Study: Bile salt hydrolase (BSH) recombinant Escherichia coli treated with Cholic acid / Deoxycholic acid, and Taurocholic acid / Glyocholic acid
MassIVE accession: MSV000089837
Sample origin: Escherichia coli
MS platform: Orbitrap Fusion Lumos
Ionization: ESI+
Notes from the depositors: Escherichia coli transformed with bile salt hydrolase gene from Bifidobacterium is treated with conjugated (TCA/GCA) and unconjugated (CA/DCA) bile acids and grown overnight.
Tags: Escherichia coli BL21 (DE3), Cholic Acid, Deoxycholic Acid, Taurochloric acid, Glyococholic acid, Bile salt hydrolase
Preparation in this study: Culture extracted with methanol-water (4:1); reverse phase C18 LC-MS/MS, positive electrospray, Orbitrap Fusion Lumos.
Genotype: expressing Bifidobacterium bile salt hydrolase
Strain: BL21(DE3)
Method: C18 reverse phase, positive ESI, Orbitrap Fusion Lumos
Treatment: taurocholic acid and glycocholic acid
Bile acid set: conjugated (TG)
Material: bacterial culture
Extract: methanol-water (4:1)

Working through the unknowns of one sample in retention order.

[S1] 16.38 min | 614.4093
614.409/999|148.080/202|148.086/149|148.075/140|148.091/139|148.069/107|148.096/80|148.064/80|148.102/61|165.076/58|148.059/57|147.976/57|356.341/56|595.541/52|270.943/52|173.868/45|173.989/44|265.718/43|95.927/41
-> By mass alone: 165.076 C6H13O5+. Formula: undetermined. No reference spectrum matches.

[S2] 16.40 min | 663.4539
495.266/999 [C30H40O4P+ loss of C12H24]|327.078/797 [C18H16O4P+]|607.392/758 [C38H56O4P+ loss of C4H8]|663.453/745 [C42H64O4P+ precursor]|551.329/494 [C34H48O4P+ loss of C8H16]|439.203/356 [C26H32O4P+]|383.141/181 [C22H24O4P+]|552.102/84|394.904/83|398.828/81|280.156/80|476.978/79|422.205/78|390.739/77|597.926/77|378.002/77|343.667/75|537.654/71|109.964/70|223.909/70|215.927/70|118.995/67|216.953/66|195.797/65|116.138/62
-> Tentatively Tris(2,4-di-tert-butylphenyl)phosphate, CC(C)(C)c1ccc(OP(=O)(Oc2ccc(C(C)(C)C)cc2C(C)(C)C)Oc2ccc(C(C)(C)C)cc2C(C)(C)C)c(C(C)(C)C)c1 (C42H63O4P, [M+H]+). Class: Organic phosphoric acids and derivatives.
Candidates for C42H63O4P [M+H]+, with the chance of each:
Tris(2,4-di-tert-butylphenyl)phosphate, CC(C)(C)c1ccc(OP(=O)(Oc2ccc(C(C)(C)C)cc2C(C)(C)C)Oc2ccc(C(C)(C)C)cc2C(C)(C)C)c(C(C)(C)C)c1: 0.70
none of these: 0.30

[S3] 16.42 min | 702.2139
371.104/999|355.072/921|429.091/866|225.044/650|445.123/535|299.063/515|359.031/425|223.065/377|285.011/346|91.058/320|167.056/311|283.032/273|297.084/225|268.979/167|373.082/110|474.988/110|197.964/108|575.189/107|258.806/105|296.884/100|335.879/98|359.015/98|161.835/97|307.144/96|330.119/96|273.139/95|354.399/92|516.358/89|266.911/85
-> Likely siloxane background ion.

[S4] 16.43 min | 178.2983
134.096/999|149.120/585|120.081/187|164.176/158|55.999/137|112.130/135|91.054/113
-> Formula: undetermined. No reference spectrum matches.

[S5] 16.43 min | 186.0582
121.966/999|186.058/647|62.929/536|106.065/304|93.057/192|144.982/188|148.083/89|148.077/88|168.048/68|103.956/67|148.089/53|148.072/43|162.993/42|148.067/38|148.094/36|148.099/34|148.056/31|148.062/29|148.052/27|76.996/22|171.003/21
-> Likely metal adduct ion.

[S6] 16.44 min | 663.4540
663.454/999 [C42H64O4P+ precursor]|495.266/963 [C30H40O4P+ loss of C12H24]|607.392/913 [C38H56O4P+ loss of C4H8]|551.329/595 [C34H48O4P+ loss of C8H16]|327.078/487 [C18H16O4P+]|439.203/257 [C26H32O4P+]|383.142/167|366.305/123|352.702/110|360.739/108|228.925/108|439.119/107|327.173/104 [C24H23O+]|478.218/102|410.765/101|468.775/100|136.028/100|181.783/96|154.937/96|198.046/95|140.936/95|244.928/92|233.141/90|189.780/89
-> [M+H]+ of C42H63O4P, probably Tris(2,4-di-tert-butylphenyl)phosphate, CC(C)(C)c1ccc(OP(=O)(Oc2ccc(C(C)(C)C)cc2C(C)(C)C)Oc2ccc(C(C)(C)C)cc2C(C)(C)C)c(C(C)(C)C)c1. Class: Organic phosphoric acids and derivatives.
Candidates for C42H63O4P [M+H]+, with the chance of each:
Tris(2,4-di-tert-butylphenyl)phosphate, CC(C)(C)c1ccc(OP(=O)(Oc2ccc(C(C)(C)C)cc2C(C)(C)C)Oc2ccc(C(C)(C)C)cc2C(C)(C)C)c(C(C)(C)C)c1: 0.71
none of these: 0.29

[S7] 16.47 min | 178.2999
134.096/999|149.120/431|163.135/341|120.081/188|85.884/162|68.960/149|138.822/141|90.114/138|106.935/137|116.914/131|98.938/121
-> Formula: undetermined. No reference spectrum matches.

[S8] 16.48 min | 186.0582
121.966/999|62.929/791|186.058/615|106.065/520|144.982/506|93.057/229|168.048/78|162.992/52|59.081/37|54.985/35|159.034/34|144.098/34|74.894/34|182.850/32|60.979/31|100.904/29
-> Likely metal adduct ion.

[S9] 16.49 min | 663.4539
495.266/999 [C30H40O4P+ loss of C12H24]|607.391/787 [C38H56O4P+ loss of C4H8]|663.454/699 [C42H64O4P+ precursor]|327.078/590 [C18H16O4P+]|551.328/451 [C34H48O4P+ loss of C8H16]|439.204/445 [C26H32O4P+]|383.142/171 [C22H24O4P+]|291.939/160|319.966/143|563.383/134|139.903/127|262.151/126|131.142/126 [C8H19O+]|324.806/123|297.893/120|545.137/119|238.885/117
-> [M+H]+ of C42H63O4P, probably Tris(2,4-di-tert-butylphenyl)phosphate, CC(C)(C)c1ccc(OP(=O)(Oc2ccc(C(C)(C)C)cc2C(C)(C)C)Oc2ccc(C(C)(C)C)cc2C(C)(C)C)c(C(C)(C)C)c1. Class: Organic phosphoric acids and derivatives.
Candidates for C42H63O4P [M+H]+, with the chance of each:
Tris(2,4-di-tert-butylphenyl)phosphate, CC(C)(C)c1ccc(OP(=O)(Oc2ccc(C(C)(C)C)cc2C(C)(C)C)Oc2ccc(C(C)(C)C)cc2C(C)(C)C)c(C(C)(C)C)c1: 0.71
none of these: 0.29

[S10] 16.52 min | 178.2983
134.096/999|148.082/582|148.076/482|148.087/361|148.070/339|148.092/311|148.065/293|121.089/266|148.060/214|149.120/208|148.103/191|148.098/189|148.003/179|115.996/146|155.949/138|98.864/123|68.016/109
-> Formula: undetermined. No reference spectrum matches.

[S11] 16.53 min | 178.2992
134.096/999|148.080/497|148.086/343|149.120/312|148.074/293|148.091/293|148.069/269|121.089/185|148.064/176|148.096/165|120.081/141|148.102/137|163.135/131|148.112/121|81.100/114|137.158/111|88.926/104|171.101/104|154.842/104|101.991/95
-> Formula: undetermined. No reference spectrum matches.

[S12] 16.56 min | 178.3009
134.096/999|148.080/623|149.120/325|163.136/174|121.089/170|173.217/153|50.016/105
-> Formula: undetermined. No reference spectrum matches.

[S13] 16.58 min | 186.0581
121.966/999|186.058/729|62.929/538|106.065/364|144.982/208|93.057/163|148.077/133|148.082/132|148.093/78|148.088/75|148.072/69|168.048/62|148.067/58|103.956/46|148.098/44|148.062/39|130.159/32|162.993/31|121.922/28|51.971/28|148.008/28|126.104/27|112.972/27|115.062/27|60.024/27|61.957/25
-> Likely metal adduct ion.

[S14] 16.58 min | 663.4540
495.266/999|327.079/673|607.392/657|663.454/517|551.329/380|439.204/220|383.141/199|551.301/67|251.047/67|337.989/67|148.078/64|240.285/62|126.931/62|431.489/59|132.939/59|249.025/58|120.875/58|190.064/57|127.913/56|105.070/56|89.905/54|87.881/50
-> Candidate ion formulas, none certain: C42H64O4P+ 0.51. If right, neutral C42H63O4P, [M+H]+. Assuming C42H64O4P+: peaks explained: 607.392 C38H56O4P+, 551.329 C34H48O4P+, 495.266 C30H40O4P+, 439.204 C26H32O4P+, 383.141 C22H24O4P+, 327.079 C18H16O4P+, 251.047 C12H12O4P+, 105.070 C8H9+. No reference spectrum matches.

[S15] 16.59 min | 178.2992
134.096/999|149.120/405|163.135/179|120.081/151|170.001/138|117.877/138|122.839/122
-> Formula: undetermined. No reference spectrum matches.

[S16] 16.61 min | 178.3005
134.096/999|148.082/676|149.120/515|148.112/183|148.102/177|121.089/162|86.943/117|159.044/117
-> Formula: undetermined. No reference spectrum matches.
